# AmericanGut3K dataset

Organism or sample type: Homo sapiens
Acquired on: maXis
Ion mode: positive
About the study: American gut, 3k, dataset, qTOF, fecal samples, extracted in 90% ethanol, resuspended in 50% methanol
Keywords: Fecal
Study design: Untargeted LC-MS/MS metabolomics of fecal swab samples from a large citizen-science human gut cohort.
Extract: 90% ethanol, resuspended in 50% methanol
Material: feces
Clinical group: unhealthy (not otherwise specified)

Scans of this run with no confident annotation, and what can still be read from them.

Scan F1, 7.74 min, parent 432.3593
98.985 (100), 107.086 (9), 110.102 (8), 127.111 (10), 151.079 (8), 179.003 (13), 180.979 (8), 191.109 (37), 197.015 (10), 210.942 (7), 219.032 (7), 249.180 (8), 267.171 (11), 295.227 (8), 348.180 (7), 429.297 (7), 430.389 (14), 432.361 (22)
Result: Ion formula probably C26H46N3O2+. This scan alone may not settle the call. Much of the strong signal is not assigned to this ion.

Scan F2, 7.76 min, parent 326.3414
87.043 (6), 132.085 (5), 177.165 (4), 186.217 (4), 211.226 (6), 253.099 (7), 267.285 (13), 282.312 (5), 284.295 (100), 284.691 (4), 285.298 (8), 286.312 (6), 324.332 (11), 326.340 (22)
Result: Ion formula probably C21H44NO+. Confidence 0.88.
Peak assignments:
- 284.295: C18H38NO+ (C3H6 lost)
- 286.312: C18H40NO+ (C3H4 lost)
- 326.340: C21H44NO+ precursor

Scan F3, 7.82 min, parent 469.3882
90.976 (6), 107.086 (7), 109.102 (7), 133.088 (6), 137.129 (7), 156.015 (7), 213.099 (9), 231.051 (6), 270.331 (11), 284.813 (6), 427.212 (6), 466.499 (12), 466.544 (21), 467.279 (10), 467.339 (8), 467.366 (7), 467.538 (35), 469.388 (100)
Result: By mass alone: 109.102 C8H13+, 107.086 C8H11+.

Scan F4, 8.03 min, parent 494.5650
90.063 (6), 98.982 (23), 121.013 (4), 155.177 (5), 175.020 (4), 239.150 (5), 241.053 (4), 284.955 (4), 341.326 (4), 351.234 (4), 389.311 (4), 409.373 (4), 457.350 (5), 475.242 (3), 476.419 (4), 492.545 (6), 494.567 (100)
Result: Ion formula probably C34H72N+. This scan alone may not settle the call.

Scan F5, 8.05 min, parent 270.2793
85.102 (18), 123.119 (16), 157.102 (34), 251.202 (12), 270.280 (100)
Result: Ion formula probably C17H36NO+.

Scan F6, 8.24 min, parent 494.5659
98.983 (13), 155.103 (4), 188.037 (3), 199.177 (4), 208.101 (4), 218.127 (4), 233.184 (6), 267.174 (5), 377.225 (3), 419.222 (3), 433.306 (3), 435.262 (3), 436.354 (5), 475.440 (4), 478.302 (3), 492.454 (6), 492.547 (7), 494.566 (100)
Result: Ion formula probably C34H72N+. This scan alone may not settle the call.

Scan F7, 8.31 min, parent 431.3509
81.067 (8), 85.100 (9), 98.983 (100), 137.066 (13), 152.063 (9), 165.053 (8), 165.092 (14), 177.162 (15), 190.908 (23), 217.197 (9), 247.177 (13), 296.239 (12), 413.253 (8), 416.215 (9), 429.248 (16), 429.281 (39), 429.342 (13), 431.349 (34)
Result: Ion formula probably C28H47O3+. This scan alone may not settle the call. Much of the strong signal is not assigned to this ion.

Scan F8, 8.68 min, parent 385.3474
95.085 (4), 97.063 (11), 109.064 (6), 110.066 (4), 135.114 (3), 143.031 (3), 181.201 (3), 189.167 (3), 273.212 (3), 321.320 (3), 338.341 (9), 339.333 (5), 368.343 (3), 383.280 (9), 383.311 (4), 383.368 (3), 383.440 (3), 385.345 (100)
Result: Ion formula probably C27H45O+.
